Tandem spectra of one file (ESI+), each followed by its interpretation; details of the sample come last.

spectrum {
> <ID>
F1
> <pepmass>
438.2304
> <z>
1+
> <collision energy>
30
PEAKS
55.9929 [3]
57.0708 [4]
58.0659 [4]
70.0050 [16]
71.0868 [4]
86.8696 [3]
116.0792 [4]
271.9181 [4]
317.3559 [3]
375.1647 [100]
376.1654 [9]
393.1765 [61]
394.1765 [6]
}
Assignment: Ion formula probably C17H37NNaO10+. This ion alone may not settle the call. Retention 502 s.

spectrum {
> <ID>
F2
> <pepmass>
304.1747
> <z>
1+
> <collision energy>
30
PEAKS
58.0659 [37] <C3H8N+>
69.0712 [18]
69.9034 [51]
88.0761 [18] <C4H10NO+>
97.0653 [19] <C6H9O+>
101.0602 [19] <C5H9O2+>
109.0656 [28] <C7H9O+>
111.1175 [58] <C8H15+>
115.0763 [16] <C6H11O2+>
127.0757 [24] <C7H11O2+>
139.1127 [26] <C9H15O+>
140.1423 [22]
141.0547 [25] <C7H9O3+>
153.0919 [17] <C9H13O2+>
165.0906 [22] <C10H13O2+>
167.1066 [31] <C10H15O2+>
169.0867 [100] <C9H13O3+>
173.8350 [16]
183.1024 [17] <C10H15O3+>
191.1056 [20]
192.8084 [16]
205.1227 [21] <C13H17O2+>
223.1328 [19] <C13H19O3+>
227.1277 [20] <C12H19O4+>
251.1283 [22] <C14H19O4+>
292.8649 [16]
}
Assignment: Ion formula probably C14H26NO6+. Retention 498 s.

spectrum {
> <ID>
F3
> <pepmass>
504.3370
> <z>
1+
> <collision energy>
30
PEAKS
58.0659 [3]
72.9136 [3]
86.0969 [3]
87.0450 [7] <C4H7O2+>
89.0603 [100] <C4H9O2+>
103.0390 [9] <C4H7O3+>
133.0862 [71] <C6H13O3+>
140.1439 [6]
177.1131 [15] <C8H17O4+>
439.2249 [3]
}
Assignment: Tentatively CCOCCOCCOCCOCCOCCOCCOCCOCCOCCOCCO (C22H46O11, [M+NH4]+). Likely class: Organooxygen compounds. Retention 498 s.
Ranked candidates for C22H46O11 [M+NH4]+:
  CCOCCOCCOCCOCCOCCOCCOCCOCCOCCOCCO (0.62)
  OCCOCCOCCOCCOCCCCOCCOCCOCCOCCOCCO (0.03)
  not listed (0.35)

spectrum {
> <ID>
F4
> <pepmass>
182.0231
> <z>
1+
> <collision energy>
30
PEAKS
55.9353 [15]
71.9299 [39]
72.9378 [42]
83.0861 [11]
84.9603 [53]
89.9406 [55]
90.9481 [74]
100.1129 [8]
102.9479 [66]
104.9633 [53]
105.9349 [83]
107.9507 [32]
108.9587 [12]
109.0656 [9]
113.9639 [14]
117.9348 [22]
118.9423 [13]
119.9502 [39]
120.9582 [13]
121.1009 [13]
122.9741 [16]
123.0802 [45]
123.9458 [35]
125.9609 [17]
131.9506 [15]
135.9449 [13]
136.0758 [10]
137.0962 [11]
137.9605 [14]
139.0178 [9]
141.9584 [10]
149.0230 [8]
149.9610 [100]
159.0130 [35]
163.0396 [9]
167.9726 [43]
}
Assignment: Reads as inorganic or metal-containing ion. Retention 499 s.

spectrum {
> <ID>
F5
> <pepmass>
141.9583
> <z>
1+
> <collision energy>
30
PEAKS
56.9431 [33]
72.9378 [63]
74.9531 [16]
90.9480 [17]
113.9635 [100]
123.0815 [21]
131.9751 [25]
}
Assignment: Reads as inorganic or metal-containing ion. Retention 501 s.

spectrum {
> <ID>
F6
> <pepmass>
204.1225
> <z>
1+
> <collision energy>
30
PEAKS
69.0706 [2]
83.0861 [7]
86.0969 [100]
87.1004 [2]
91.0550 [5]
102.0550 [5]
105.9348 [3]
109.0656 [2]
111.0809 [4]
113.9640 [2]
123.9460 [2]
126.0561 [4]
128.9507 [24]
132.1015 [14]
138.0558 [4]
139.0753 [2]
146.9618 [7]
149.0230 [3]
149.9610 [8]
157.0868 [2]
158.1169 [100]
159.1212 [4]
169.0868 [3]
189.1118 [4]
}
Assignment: Ion formula C9H18NO4+; adduct and structure open. A better scan would help confirm this. Retention 506 s.

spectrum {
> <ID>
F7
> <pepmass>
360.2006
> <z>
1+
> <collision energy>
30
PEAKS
58.0663 [53] <C3H8N+>
86.0969 [100] <C5H12N+>
88.0762 [60] <C4H10NO+>
123.0802 [35] <C8H11O+>
140.1439 [84] <C9H18N+>
155.0710 [39] <C8H11O3+>
169.0868 [72] <C9H13O3+>
185.0805 [39] <C9H13O4+>
201.1251 [42]
235.0631 [35]
}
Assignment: Ion formula probably C17H30NO7+. A better scan would help confirm this. Retention 503 s.

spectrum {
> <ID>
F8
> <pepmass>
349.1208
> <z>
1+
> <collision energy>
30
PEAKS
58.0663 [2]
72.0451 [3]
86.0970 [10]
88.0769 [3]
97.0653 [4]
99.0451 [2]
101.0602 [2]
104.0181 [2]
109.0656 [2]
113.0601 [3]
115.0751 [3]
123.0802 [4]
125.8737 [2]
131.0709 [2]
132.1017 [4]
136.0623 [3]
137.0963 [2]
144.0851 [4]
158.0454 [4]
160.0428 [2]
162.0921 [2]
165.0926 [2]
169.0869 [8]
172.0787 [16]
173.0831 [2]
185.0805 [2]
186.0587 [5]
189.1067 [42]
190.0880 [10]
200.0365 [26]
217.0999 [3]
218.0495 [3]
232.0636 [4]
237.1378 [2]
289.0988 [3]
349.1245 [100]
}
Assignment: Ion formula probably C17H21N2O4S+. Retention 495 s.

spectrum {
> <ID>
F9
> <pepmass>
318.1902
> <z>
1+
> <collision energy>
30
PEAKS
58.0660 [61] <C3H8N+>
74.0970 [12] <C4H12N+>
86.0969 [25] <C5H12N+>
88.0761 [19] <C4H10NO+>
97.0653 [21] <C6H9O+>
111.0809 [11] <C7H11O+>
115.0751 [29] <C6H11O2+>
121.1022 [11] <C9H13+>
130.0648 [29] <C9H8N+>
132.0815 [17] <C9H10N+>
137.0963 [11] <C9H13O+>
140.1439 [29] <C9H18N+>
144.0802 [52] <C10H10N+>
154.9502 [12]
159.0927 [100]
169.0868 [20] <C9H13O3+>
170.0607 [25] <C11H8NO+>
223.0980 [10] <C12H15O4+>
237.1136 [11] <C13H17O4+>
299.1143 [13]
301.1560 [45]
}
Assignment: Ion formula probably C15H28NO6+. A better scan would help confirm this. Retention 499 s.

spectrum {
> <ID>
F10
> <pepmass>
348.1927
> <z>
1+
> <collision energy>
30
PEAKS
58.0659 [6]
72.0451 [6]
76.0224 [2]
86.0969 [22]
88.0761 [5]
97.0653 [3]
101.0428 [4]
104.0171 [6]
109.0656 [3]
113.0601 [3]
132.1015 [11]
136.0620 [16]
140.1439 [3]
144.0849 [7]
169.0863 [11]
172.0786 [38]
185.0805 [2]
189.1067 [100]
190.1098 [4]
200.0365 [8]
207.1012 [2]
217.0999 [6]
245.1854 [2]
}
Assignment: By mass alone: 136.0620 C5H6N5+, 86.0969 C5H12N+, 72.0451 C3H6NO+. No formula scored well. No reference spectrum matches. Retention 497 s.

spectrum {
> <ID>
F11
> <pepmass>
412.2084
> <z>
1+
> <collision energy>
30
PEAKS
57.0708 [5] <C4H9+>
58.0659 [3]
68.0604 [3]
68.9999 [3]
86.0969 [9] <C5H12N+>
104.1077 [92] <C5H14NO+>
132.9918 [3]
184.0742 [100] <C5H15NO4P+>
185.0781 [3]
197.7724 [4]
229.1442 [7] <C12H21O4+>
394.1988 [4]
403.3443 [3]
412.2079 [12] <precursor>
}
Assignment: Tentatively the lipid LPC 9:1;O (C17H34NO8P, [M+H]+). Retention 501 s.

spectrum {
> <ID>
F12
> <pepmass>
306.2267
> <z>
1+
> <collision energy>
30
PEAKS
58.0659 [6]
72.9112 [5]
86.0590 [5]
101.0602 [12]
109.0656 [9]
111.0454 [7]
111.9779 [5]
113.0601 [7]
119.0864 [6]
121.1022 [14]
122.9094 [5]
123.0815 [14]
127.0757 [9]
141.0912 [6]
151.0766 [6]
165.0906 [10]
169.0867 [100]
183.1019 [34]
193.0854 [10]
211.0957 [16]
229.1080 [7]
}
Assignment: By mass alone: 119.0864 C9H11+, 101.0602 C5H9O2+. Formula candidates: C15H32NO5+ 0.17. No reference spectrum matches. Retention 495 s.

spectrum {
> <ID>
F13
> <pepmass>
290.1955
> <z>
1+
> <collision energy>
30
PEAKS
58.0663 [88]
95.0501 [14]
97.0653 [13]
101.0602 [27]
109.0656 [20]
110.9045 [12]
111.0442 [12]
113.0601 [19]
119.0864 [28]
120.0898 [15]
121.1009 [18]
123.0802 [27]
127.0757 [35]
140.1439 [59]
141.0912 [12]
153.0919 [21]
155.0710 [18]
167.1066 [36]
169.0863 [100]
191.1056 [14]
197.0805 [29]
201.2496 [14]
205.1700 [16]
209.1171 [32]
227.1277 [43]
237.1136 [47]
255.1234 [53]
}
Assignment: Ion formula probably C14H28NO5+. A better scan would help confirm this. Retention 494 s.

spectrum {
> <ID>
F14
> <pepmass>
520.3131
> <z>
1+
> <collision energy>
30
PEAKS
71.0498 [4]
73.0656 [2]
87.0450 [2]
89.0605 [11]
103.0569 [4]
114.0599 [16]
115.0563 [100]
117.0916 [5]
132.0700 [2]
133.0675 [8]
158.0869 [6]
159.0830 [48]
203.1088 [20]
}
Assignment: By mass alone: 117.0916 C6H13O2+, 89.0605 C4H9O2+. No formula scored well. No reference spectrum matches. Retention 499 s.

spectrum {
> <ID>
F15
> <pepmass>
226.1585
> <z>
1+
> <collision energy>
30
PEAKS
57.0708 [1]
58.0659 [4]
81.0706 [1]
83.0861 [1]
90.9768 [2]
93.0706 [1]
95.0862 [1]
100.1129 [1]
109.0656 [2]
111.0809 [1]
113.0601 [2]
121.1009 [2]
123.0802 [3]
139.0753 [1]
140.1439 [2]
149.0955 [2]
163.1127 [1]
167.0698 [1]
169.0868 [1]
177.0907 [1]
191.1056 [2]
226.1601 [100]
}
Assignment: Ion formula probably C16H20N+. A better scan would help confirm this. Retention 495 s.

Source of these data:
Organism: Homo sapiens
MS platform: Agilent 6545 QTOF
Sample: extract: 80% methanol; material: breast cancer cells; strain: MDA-MB-231; genotype: KDM2B knockdown (shKDM2B); chromatography: Reversed phase; Agilent InfityLab Poroshell 120 SB-C18 (100 x 2.1mm, 2.7um)
Project: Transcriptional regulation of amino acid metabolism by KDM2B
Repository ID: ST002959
